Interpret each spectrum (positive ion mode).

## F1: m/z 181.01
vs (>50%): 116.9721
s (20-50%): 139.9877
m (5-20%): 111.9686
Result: Reads as inorganic or metal-containing ion. RT 8.3 min.

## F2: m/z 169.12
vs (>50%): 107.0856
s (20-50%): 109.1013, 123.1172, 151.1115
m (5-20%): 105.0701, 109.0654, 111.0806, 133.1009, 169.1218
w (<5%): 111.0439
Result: Not annotated. RT 6.1 min.

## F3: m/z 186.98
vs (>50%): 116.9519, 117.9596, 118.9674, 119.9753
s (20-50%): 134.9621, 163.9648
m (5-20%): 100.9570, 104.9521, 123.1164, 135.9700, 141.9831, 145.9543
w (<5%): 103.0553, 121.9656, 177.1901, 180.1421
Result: Reads as inorganic or metal-containing ion. RT 7.3 min.

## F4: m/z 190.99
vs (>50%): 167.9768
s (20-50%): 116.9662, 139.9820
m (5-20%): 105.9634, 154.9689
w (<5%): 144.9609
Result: Reads as inorganic or metal-containing ion. RT 5.0 min.

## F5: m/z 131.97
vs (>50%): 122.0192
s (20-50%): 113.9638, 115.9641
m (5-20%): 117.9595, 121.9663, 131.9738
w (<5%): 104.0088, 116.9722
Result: Reads as inorganic or metal-containing ion. RT 5.3 min.

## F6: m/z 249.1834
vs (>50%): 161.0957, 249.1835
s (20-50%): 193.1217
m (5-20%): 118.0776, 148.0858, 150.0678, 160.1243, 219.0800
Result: Unknown. RT 5.0 min.

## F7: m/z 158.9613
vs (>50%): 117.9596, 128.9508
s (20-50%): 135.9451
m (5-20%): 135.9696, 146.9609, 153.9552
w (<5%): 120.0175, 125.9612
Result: Reads as inorganic or metal-containing ion. RT 6.8 min.

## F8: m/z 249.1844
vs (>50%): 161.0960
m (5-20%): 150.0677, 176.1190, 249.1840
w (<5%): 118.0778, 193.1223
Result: No annotation. RT 7.2 min.

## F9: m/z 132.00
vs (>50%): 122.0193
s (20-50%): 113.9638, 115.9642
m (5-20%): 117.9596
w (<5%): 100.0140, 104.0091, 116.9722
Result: Reads as inorganic or metal-containing ion. RT 5.3 min.

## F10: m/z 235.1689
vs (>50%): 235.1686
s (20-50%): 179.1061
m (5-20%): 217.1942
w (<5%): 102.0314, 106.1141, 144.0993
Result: No annotation. RT 6.7 min.

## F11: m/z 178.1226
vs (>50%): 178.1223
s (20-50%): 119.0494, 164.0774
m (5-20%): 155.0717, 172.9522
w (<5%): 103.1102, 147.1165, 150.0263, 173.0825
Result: Low-mass fragments fit 103.1102 C6H15O+. RT 5.9 min.

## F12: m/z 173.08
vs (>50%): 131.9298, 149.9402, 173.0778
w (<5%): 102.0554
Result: Reads as inorganic or metal-containing ion. This scan alone may not settle the call. RT 7.8 min.

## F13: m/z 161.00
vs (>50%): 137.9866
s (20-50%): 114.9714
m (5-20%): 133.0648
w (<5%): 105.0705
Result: Reads as inorganic or metal-containing ion. RT 5.3 min.

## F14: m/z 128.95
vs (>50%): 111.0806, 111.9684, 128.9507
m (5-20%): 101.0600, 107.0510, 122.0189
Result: Reads as inorganic or metal-containing ion. RT 4.9 min.

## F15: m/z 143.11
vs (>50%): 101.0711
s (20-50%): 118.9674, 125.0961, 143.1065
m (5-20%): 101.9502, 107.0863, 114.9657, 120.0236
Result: Unassigned. RT 6.6 min.

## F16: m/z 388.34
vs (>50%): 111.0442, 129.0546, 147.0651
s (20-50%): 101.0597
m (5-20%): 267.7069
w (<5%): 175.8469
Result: Not annotated. RT 7.6 min.

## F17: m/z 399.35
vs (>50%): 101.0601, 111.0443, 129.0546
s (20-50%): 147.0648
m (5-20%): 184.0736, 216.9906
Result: Unknown. RT 7.9 min.

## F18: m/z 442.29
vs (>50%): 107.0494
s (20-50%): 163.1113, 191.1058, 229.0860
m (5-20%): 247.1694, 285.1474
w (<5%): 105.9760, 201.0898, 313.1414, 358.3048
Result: Unknown. RT 6.9 min.

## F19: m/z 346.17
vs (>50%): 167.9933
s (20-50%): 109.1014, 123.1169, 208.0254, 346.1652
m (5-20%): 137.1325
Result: Not annotated. RT 7.6 min.

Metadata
MS platform: qExactive
Method: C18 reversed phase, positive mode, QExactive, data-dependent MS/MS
Run type: blank
Project: Fermentation Festival Samples GNPS
